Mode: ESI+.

{"Spectrum": "S1", "Precursor": 126.0551, "mz_values": [56.965,70.066,71.952,80.050,84.960,89.940,98.060,102.971,108.045,109.028,120.981,126.055], "intensity_values": [4.4,5.6,4.8,43.1,100.0,4.4,13.5,22.0,93.7,5.6,12.4,52.4], "ann": ["","C4H8N+ (loss of C2O2)","","C5H6N+ (loss of CH2O2)","","","C5H8NO+ (loss of CO)","","C6H6NO+ (loss of H2O)","C6H5O2+ (loss of NH3)","","precursor"]}
Assignment: Likely formula C6H7NO2 ([M+H]+, ion C6H8NO2+). Eluted at 249 s.
Possible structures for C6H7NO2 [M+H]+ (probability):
4-aminobenzene-1,3-diol, Nc1ccc(O)cc1O, p=0.09
4-Aminocatechol, Nc1ccc(O)c(O)c1, p=0.09
3-aminobenzene-1,2-diol, Nc1cccc(O)c1O, p=0.07
2-aminobenzene-1,3-diol, Nc1c(O)cccc1O, p=0.05
aminohydroquinone, Nc1cc(O)ccc1O, p=0.04
none of these, p=0.66

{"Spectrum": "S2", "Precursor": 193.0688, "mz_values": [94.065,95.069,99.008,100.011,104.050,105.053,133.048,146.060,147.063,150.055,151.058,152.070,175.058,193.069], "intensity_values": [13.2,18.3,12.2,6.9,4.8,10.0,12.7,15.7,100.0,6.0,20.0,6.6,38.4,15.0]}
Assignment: Composition C10H10NO3+; not identified further. The selected precursor is its M+1 isotope peak. Eluted at 271 s.

{"Spectrum": "S3", "Precursor": 241.1543, "ChargeState": "1+", "mz_values": [58.066,69.070,70.066,75.027,81.070,84.081,93.037,98.097,112.076,128.107,140.143,196.097,196.133,241.154], "intensity_values": [10.8,1.0,1.4,3.6,1.0,8.0,12.8,1.1,1.0,2.7,0.8,3.5,0.8,100.0], "ann": ["C3H8N+","C5H9+","C4H8N+","","C6H9+","C5H10N+","","C6H12N+","C6H10NO+","C7H14NO+","C9H18N+","C10H14NO3+ (loss of C2H7N)","C11H18NO2+ (loss of CH3NO)","precursor"]}
Assignment: Composition C12H21N2O3+; not identified further. This ion alone may not settle the call. Eluted at 272 s.

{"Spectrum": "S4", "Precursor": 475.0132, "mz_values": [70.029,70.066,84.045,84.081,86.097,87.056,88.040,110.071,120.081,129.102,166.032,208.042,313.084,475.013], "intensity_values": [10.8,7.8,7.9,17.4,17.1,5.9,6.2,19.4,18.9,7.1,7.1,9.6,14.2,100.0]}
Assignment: No annotation. Eluted at 283 s.

{"Spectrum": "S5", "Precursor": 223.0840, "ChargeState": "1+", "mz_values": [93.070,99.044,108.081,120.081,135.079,149.023,155.975,166.086,177.102,177.956,200.972,223.084], "intensity_values": [4.2,7.4,4.0,100.0,4.7,4.9,12.8,41.7,22.7,9.4,8.1,66.9], "ann": ["C7H9+","C5H7O2+","C7H10N+","C8H10N+","","","","C9H12NO2+ (loss of H4KN)","","","","precursor"]}
Assignment: [M+K]+ of C9H16N2O2, probably N-[3-(2-oxopyrrolidin-1-yl)propyl]acetamide, CC(=O)NCCCN1CCCC1=O. Class: Pyrrolidines. This ion alone may not settle the call. Eluted at 288 s.

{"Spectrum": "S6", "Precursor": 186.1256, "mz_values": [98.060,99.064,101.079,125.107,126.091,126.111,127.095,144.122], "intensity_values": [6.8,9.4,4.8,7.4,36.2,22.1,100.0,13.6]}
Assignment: Unknown. Eluted at 289 s.

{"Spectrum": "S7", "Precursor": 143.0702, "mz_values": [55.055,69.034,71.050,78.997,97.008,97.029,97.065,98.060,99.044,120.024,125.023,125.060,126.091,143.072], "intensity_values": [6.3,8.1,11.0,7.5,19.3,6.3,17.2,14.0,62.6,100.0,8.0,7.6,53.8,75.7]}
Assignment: Likely formula C7H10O3 ([M+H]+, ion C7H11O3+). Eluted at 289 s.

{"Spectrum": "S8", "Precursor": 362.2165, "ChargeState": "1+", "mz_values": [60.081,85.029,91.055,95.086,109.101,119.086,137.096,144.101,145.049,147.080,165.091,183.102,267.121,362.216], "intensity_values": [14.7,71.1,3.6,8.6,3.0,12.1,12.0,3.9,3.3,4.2,9.8,2.9,2.9,100.0], "ann": ["C3H10N+","C4H5O2+","C7H7+","C7H11+","C8H13+","C9H11+","C9H13O+","C7H14NO2+","C6H9O4+","","C10H13O2+","C10H15O3+","","precursor"]}
Assignment: A weak lead: CAR 10:1;O3, C17H31NO7, [M+H]+. Eluted at 298 s.

{"Spectrum": "S9", "Precursor": 566.2228, "ChargeState": "1+", "mz_values": [91.055,107.049,119.086,132.057,141.018,147.080,152.046,154.062,169.086,195.065,213.075,359.147,535.180,566.220], "intensity_values": [11.4,25.1,10.5,4.7,4.1,89.7,4.9,19.7,9.5,84.3,10.7,22.6,100.0,9.7], "ann": ["C7H7+","C7H7O+","C9H11+","","C6H5O4+","C10H11O+","","C8H10O3+•","C9H13O3+","C10H11O4+","","","","precursor"]}
Assignment: Ion formula probably C27H36NO12+. Eluted at 312 s.

{"Spectrum": "S10", "Precursor": 264.1957, "mz_values": [58.066,130.050,264.195], "intensity_values": [100.0,10.7,21.8], "ann": ["C3H8N+","","precursor"]}
Assignment: Tentatively Tramadol, COc1cccc(C2(O)CCCCC2CN(C)C)c1 (C16H25NO2, [M+H]+). Eluted at 312 s.
Possible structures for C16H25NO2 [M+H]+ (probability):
Tramadol, COc1cccc(C2(O)CCCCC2CN(C)C)c1, p=0.53
Desvenlafaxine, CN(C)CC(c1ccc(O)cc1)C1(O)CCCCC1, p=0.11
CC1CCCC(CN(C)C)C1(O)c1cccc(O)c1, p=0.06
CC1CCC(CN(C)C)C(O)(c2cccc(O)c2)C1, p=0.03
none of these, p=0.27

{"Spectrum": "S11", "Precursor": 733.1507, "ChargeState": "1+", "mz_values": [86.097,92.050,122.060,152.071,184.043,184.073,318.068,333.090,366.071,368.087,733.146], "intensity_values": [7.2,19.0,10.7,6.0,4.4,15.5,9.5,13.1,100.0,51.3,5.9], "ann": ["C5H12N+","","C7H8NO+","C8H10NO2+","","C4H11FN3O4+","","","","","precursor"]}
Assignment: Ion formula probably C32H29F4N6O6S2+. Eluted at 326 s.

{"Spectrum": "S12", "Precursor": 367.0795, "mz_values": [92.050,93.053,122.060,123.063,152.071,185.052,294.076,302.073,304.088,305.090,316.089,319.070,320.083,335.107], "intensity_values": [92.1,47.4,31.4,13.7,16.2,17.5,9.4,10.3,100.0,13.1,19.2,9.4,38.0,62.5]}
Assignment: No annotation. Eluted at 327 s.

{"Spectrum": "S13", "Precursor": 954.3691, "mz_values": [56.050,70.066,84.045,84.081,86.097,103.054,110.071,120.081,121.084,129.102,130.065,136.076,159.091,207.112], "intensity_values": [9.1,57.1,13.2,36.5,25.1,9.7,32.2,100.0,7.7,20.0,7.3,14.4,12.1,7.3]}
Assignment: No confident match or formula. Eluted at 331 s.

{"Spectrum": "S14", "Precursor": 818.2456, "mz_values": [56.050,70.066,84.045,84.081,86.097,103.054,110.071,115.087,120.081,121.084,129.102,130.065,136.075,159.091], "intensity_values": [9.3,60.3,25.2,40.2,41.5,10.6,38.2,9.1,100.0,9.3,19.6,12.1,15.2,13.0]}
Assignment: No confident match or formula. Eluted at 337 s.

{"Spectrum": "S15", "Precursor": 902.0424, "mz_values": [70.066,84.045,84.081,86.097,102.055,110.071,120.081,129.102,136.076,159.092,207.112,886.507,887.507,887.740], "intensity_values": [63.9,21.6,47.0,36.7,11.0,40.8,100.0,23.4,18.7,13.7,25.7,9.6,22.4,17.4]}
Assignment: No confident match or formula. Eluted at 338 s.

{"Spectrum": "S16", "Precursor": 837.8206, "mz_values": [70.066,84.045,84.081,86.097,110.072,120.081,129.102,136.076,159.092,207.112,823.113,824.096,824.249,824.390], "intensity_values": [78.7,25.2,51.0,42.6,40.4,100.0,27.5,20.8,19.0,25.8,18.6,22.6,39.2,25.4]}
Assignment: Unassigned. Eluted at 338 s.

{"Spectrum": "S17", "Precursor": 616.3680, "ChargeState": "1+", "mz_values": [60.082,67.055,69.070,73.029,81.070,85.029,93.070,95.086,109.101,113.023,141.018,144.101,440.337,616.368], "intensity_values": [13.1,9.3,2.8,3.6,10.2,60.2,3.6,14.0,7.1,3.6,6.7,3.1,15.5,100.0], "ann": ["C3H10N+","C5H7+","C5H9+","C3H5O2+","C6H9+","C4H5O2+","C7H9+","C7H11+","C8H13+","C5H5O3+","C6H5O4+","","C25H46NO5+","precursor"]}
Assignment: Likely formula C31H53NO11 ([M+H]+, ion C31H54NO11+). Eluted at 365 s.

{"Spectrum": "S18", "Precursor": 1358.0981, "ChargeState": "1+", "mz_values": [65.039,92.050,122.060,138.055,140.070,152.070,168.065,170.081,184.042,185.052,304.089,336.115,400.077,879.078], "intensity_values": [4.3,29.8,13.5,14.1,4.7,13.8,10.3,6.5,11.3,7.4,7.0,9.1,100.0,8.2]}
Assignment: Unassigned. Eluted at 372 s.

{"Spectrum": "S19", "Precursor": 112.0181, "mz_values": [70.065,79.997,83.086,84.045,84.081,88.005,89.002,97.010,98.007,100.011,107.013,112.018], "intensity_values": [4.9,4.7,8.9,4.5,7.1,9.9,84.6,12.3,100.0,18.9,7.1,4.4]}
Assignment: No annotation. Eluted at 379 s.

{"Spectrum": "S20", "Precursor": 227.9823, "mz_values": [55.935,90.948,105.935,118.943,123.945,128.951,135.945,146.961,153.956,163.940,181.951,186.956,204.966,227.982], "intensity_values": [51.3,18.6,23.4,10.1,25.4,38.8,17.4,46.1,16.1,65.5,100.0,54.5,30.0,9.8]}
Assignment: Reads as inorganic or metal-containing ion. Eluted at 381 s.

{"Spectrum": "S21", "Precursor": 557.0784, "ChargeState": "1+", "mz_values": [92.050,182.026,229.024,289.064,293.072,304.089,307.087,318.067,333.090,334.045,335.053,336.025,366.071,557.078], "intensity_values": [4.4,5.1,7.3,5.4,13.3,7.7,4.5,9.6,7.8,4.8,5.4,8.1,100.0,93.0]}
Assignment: Formula candidates: C24H21N4O8S2+ (100% of fragment height). Eluted at 383 s.

{"Spectrum": "S22", "Precursor": 693.3615, "ChargeState": "1+", "mz_values": [93.071,108.011,126.022,145.101,147.116,161.132,321.257,339.267,464.280,482.293,500.303,658.323,676.338,693.364], "intensity_values": [4.3,5.4,100.0,4.4,5.9,4.7,8.2,10.9,18.8,13.0,57.9,8.1,16.7,14.2], "ann": ["C7H9+","C2H6NO2S+","C2H8NO3S+","C11H13+","C11H15+","C12H17+","C16H37N2O2S+","","C29H38NO4+","C26H44NO5S+","","","C32H54NO12S+ (loss of NH3)","precursor"]}
Assignment: Likely formula C32H53NO12S ([M+NH4]+, ion C32H57N2O12S+). Class: Steroids and steroid derivatives. Eluted at 394 s.
Possible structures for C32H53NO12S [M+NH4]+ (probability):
CC(CCC(=O)NCCS(=O)(=O)O)C1CCC2C3CC(O)C4CC(OC5OC(C(=O)O)C(O)C(O)C5O)CCC4(C)C3CCC12C, p=0.16
CC(CCC(=O)NCCS(=O)(=O)O)C1CCC2C3C(O)CC4CC(OC5OC(C(=O)O)C(O)C(O)C5O)CCC4(C)C3CCC12C (in silico), p=0.09
CC(CCC(=O)NCCS(=O)(=O)O)C1CCC2C3CCC4CC(OC5OC(C(=O)O)C(O)C(O)C5O)CCC4(C)C3CC(O)C12C, p=0.05
none of these, p=0.70

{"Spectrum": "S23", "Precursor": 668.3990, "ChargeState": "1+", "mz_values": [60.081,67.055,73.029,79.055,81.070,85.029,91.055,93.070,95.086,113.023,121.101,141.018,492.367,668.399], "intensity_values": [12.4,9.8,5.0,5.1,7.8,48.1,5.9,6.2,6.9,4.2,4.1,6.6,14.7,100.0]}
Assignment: Precursor loses C6H8O6 to 492.367. Formula candidates: C35H58NO11+ (89% of fragment height). Under C35H58NO11+: fragments: 141.018 C6H5O4+, 121.101 C9H13+, 113.023 C5H5O3+, 95.086 C7H11+, 93.070 C7H9+, 91.055 C7H7+, 85.029 C4H5O2+, 81.070 C6H9+, 79.055 C6H7+, 73.029 C3H5O2+, 67.055 C5H7+. Eluted at 400 s.

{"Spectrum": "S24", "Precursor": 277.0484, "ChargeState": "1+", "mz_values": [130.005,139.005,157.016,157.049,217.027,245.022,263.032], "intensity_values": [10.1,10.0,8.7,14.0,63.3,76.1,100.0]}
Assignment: Precursor loses CH4O to 245.022, C2H4O2 to 217.027. Eluted at 408 s.

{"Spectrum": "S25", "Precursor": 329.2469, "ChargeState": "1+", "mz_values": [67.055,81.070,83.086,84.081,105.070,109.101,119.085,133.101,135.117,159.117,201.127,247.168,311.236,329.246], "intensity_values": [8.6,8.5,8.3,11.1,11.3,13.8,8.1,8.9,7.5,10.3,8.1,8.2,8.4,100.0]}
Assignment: Not annotated. Eluted at 425 s.

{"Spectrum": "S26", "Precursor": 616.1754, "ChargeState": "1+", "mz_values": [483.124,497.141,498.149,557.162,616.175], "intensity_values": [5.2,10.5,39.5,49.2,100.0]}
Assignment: Formula candidates: C40H26NO6+ (94% of fragment height). Eluted at 438 s.

{"Spectrum": "S27", "Precursor": 166.0862, "mz_values": [83.930,84.960,103.054,120.081,142.967,166.086], "intensity_values": [6.7,13.5,5.5,100.0,44.5,4.5], "ann": ["","","C8H7+ (loss of CH5NO2)","C8H10N+ phenylalanine immonium","","precursor"]}
Assignment: [M+H]+ of C9H11NO2, probably Phenylalanine, NC(Cc1ccccc1)C(=O)O. A better scan would help confirm this. Eluted at 495 s.
Possible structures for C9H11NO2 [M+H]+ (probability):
Phenylalanine, NC(Cc1ccccc1)C(=O)O, p=0.81
none of these, p=0.19

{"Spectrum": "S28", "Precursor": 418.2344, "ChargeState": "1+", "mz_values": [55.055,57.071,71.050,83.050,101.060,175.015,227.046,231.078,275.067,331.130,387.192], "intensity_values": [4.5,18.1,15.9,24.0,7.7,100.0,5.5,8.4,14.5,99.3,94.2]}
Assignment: No annotation. Eluted at 537 s.

{"Spectrum": "S29", "Precursor": 215.1639, "ChargeState": "1+", "mz_values": [55.055,67.055,69.071,81.070,83.086,95.086,137.132,149.940,151.938,155.143,161.132,179.143], "intensity_values": [7.9,20.9,14.3,71.5,5.5,90.4,88.5,4.2,8.6,100.0,4.9,5.9], "ann": ["C4H7+","C5H7+","C5H9+","C6H9+","C6H11+","C7H11+","C10H17+ (loss of C2H6O3)","","","C10H19O+ (loss of C2H4O2)","C12H17+ (loss of 3 H2O)","C12H19O+ (loss of 2 H2O)"]}
Assignment: Likely formula C12H22O3 ([M+H]+, ion C12H23O3+). Eluted at 562 s.

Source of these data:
Source: Homo sapiens
Study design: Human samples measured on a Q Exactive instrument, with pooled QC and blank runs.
Method: Q Exactive
Title: data grenoble-08-06-2020-blabla
Keywords: chu
MassIVE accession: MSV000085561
